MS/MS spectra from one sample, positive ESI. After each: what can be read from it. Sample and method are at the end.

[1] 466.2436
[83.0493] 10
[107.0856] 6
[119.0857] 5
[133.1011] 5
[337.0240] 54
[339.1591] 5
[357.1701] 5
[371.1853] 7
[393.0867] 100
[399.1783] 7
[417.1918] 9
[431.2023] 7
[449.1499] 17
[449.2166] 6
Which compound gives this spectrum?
Likely formula C24H32O8 ([M+NH4]+, ion C24H36NO8+). Some main peaks are unassigned, so the spectrum may be mixed. Eluted at 8.9 min.

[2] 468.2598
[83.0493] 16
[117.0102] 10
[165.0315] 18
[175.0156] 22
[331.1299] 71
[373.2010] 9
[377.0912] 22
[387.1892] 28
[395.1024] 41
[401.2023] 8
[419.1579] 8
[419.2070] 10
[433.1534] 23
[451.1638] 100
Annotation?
Composition C24H38NO8+; not identified further. Some main peaks are unassigned, so the spectrum may be mixed. Eluted at 8.8 min.

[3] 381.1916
[201.0912] 11 C13H13O2+
[215.1073] 15 C14H15O2+
[229.1224] 18 C15H17O2+
[243.1019] 20
[243.1380] 11 C16H19O2+
[247.1330] 24 C15H19O3+
[257.1175] 57
[273.1126] 21
[275.1281] 100 C16H19O4+
[285.1123] 30 C17H17O4+ (loss of C3H12O3)
[289.1438] 27 C17H21O4+ (loss of C3H8O3)
[299.1283] 10 C18H19O4+ (loss of C2H10O3)
[317.1388] 34 C18H21O5+ (loss of C2H8O2)
[349.1654] 33 C19H25O6+ (loss of CH4O)
Identity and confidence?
Likely formula C20H28O7 ([M+H]+, ion C20H29O7+). Estimated probability 0.87. Eluted at 8.8 min.

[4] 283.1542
[131.0857] 24 C10H11+
[145.1014] 13 C11H13+
[149.0963] 8 C10H13O+
[155.0857] 26 C12H11+
[159.0806] 41
[173.0963] 73 C12H13O+
[177.0912] 10 C11H13O2+
[183.0808] 8 C13H11O+
[191.1068] 20 C12H15O2+ (loss of C3H8O3)
[201.0912] 100 C13H13O2+ (loss of C2H10O3)
[205.1225] 9 C13H17O2+ (loss of C2H6O3)
[219.1020] 28 C13H15O3+ (loss of C2H8O2)
[233.1175] 31 C14H17O3+ (loss of CH6O2)
[251.1282] 9 C14H19O4+ (loss of CH4O)
Identity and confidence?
Likely formula C15H22O5 ([M+H]+, ion C15H23O5+). Estimated probability 0.89. Eluted at 8.8 min.

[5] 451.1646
[83.0494] 30 C5H7O+
[107.0855] 11 C8H11+
[109.0649] 10 C7H9O+
[117.0101] 23
[135.0804] 10 C9H11O+
[147.0206] 10 C5H8O3P+
[165.0312] 26 C5H10O4P+
[175.0157] 42 C6H8O4P+
[275.0686] 14
[331.1306] 100
[377.0916] 29 C15H23O7P2+ (loss of C4H10O)
[387.1920] 36
[395.1024] 56 C15H25O8P2+ (loss of C4H8)
[433.1529] 30
Best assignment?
Tentative composition C19H33O8P2+. Estimated probability 0.61. Eluted at 8.8 min.

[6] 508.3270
[81.0702] 2
[86.0966] 4 C5H12N+
[104.1071] 100 C5H14NO+
[105.0701] 2
[107.0856] 2
[109.0650] 2
[119.0857] 2
[132.1020] 24 C6H14NO2+
[133.1012] 2
[178.1077] 5 C7H16NO4+
[508.3275] 69 C28H46NO7+ (precursor)
Annotation?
[M+H]+ of C28H45NO7; a weak lead is CCC=CCC=CCC=CCC=CCC=CCC(=O)OCC(O)COC(OCC[N+](C)(C)C)C(=O)[O-] or something close to it. Estimated probability 0.68. Eluted at 9.1 min.
Candidates for C28H45NO7 [M+H]+, with the chance of each: CCC=CCC=CCC=CCC=CCC=CCC(=O)OCC(O)COC(OCC[N+](C)(C)C)C(=O)[O-]: 0.68 | none of these: 0.32

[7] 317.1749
[119.0857] 5 C9H11+
[133.1012] 6 C10H13+
[137.0599] 15 C8H9O2+
[159.1171] 8 C12H15+
[161.0964] 7 C11H13O+
[243.1008] 5 C15H15O3+ (loss of C4H10O)
[257.0806] 5
[257.1175] 5 C16H17O3+ (loss of C3H8O)
[257.1536] 13 C17H21O2+ (loss of C2H4O2)
[261.1124] 6 C15H17O4+ (loss of C4H8)
[285.1487] 6 C18H21O3+ (loss of CH4O)
[299.1258] 17
[299.1642] 11 C19H23O3+ (loss of H2O)
[317.1748] 100 C19H25O4+ (precursor)
Which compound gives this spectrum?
Composition C19H25O4+; not identified further. Estimated probability 1.00. Eluted at 9.0 min.

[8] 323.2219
[107.0856] 41 C8H11+
[119.0857] 57 C9H11+
[121.1013] 58 C9H13+
[133.1013] 100 C10H13+
[145.1013] 39 C11H13+
[147.1170] 67 C11H15+
[171.1168] 55 C13H15+
[213.1284] 42
[213.1638] 60 C16H21+
[231.1386] 48
[231.1743] 72 C16H23O+ (loss of C3H8O3)
[245.1536] 51 C16H21O2+ (loss of C3H10O2)
[273.1485] 43
[291.1592] 63
Which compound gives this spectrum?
A weak lead: MG 16:4, C19H30O4, [M+H]+. Estimated probability 0.51. Eluted at 9.1 min.

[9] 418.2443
[185.0964] 37 C13H13O+
[199.1122] 51 C14H15O+
[217.1224] 50 C14H17O2+
[227.1071] 69 C15H15O2+
[245.1173] 62
[259.1331] 81
[277.1433] 86
[287.1280] 46 C17H19O4+
[293.1749] 46 C17H25O4+
[305.1383] 45 C17H21O5+
[309.1703] 42 C17H25O5+
[319.1541] 43 C18H23O5+ (loss of C2H13NO3)
[337.1639] 100
[351.1827] 37
What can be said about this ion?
Likely formula C20H32O8 ([M+NH4]+, ion C20H36NO8+). Estimated probability 0.96. Eluted at 9.1 min.

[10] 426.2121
[109.1012] 51 C8H13+
[119.0857] 62 C9H11+
[133.1012] 43 C10H13+
[271.1333] 45
[299.1281] 64 C18H19O4+
[317.1384] 62 C18H21O5+
[331.1537] 55 C19H23O5+ (loss of C2H9NO3)
[331.1906] 48 C20H27O4+ (loss of CH5NO4)
[349.1650] 51 C19H25O6+ (loss of C2H7NO2)
[359.1479] 49
[359.1859] 64
[377.1583] 100
[377.1972] 63
[391.2165] 46
Identity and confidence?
Likely formula C21H28O8 ([M+NH4]+, ion C21H32NO8+). Estimated probability 0.97. Eluted at 9.0 min.

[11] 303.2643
[107.0856] 4 C8H11+
[121.1013] 13 C9H13+
[163.1483] 8 C12H19+
[173.1327] 4
[180.1749] 9
[203.1434] 10
[208.1696] 6 C13H22NO+ (loss of C3H13NO2)
[221.1539] 10
[226.1804] 100 C13H24NO2+ (loss of C3H11NO)
[249.1486] 7
[258.2067] 19 C14H28NO3+ (loss of C2H7N)
[259.1907] 10
[271.1331] 11
[285.1493] 4
Identity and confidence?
Tentative composition C16H35N2O3+. Estimated probability 0.60. Eluted at 9.0 min.

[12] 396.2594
[83.0857] 9 C6H11+
[85.0650] 38 C5H9O+
[97.1013] 36 C7H13+
[107.0856] 8 C8H11+
[117.0547] 30 C5H9O3+
[125.0962] 62 C8H13O+
[127.0754] 43 C7H11O2+
[157.1225] 82 C9H17O2+
[163.0522] 100
[169.1225] 23 C10H17O2+
[223.1171] 10 C9H19O6+
[329.1750] 9
[347.1859] 12
[361.2012] 11
What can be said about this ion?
Likely formula C18H34O8 ([M+NH4]+, ion C18H38NO8+). A better scan would help confirm this. Estimated probability 0.92. Eluted at 9.1 min.

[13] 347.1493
[115.0391] 22 C5H7O3+
[185.0961] 16 C13H13O+
[199.1120] 11 C14H15O+
[213.0912] 28 C14H13O2+
[227.1071] 19 C15H15O2+
[241.0860] 15 C15H13O3+
[255.1022] 20 C16H15O3+ (loss of C3H8O3)
[269.1538] 11 C18H21O2+ (loss of CH2O4)
[273.1126] 37 C16H17O4+ (loss of C3H6O2)
[287.1284] 100 C17H19O4+ (loss of C2H4O2)
[315.1232] 23 C18H19O5+ (loss of CH4O)
[315.1601] 15
[329.1754] 13
[347.1488] 30 C19H23O6+ (precursor)
Annotation?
Tentative composition C19H23O6+. Estimated probability 0.75. Eluted at 8.7 min.

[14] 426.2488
[107.0855] 56 C8H11+
[185.0963] 65 C13H13O+
[229.1227] 57 C15H17O2+
[271.1328] 57
[299.1281] 65
[299.1646] 56 C19H23O3+
[317.1384] 89
[331.1538] 57 C19H23O5+ (loss of C3H13NO2)
[331.1908] 59 C20H27O4+ (loss of C2H9NO3)
[345.1335] 58
[349.1647] 75 C19H25O6+ (loss of C3H11NO)
[359.1855] 72 C21H27O5+ (loss of CH9NO2)
[377.1584] 100
[377.1972] 82 C21H29O6+ (loss of CH7NO)
What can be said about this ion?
Likely formula C22H32O7 ([M+NH4]+, ion C22H36NO7+). Estimated probability 0.96. Eluted at 9.2 min.

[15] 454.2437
[107.0856] 47 C8H11+
[133.1013] 41 C10H13+
[135.0805] 48 C9H11O+
[147.0806] 40 C10H11O+
[173.0961] 42 C12H13O+
[285.1488] 41
[299.1647] 43
[327.1596] 60 C20H23O4+
[341.1749] 44 C21H25O4+
[345.1697] 46 C20H25O5+
[359.1856] 65 C21H27O5+ (loss of C2H9NO3)
[387.1811] 74 C22H27O6+ (loss of CH9NO2)
[405.1949] 100
[419.2068] 59 C23H31O7+ (loss of H2O + NH3)
Identity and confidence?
Likely formula C23H32O8 ([M+NH4]+, ion C23H36NO8+). Estimated probability 0.94. Eluted at 9.0 min.

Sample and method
Source given for the study: Ocean Environmental Samples
MS platform: Q Exactive
Method: Q Exactive
Title: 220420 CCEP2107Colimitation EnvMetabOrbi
Keywords: Ocean
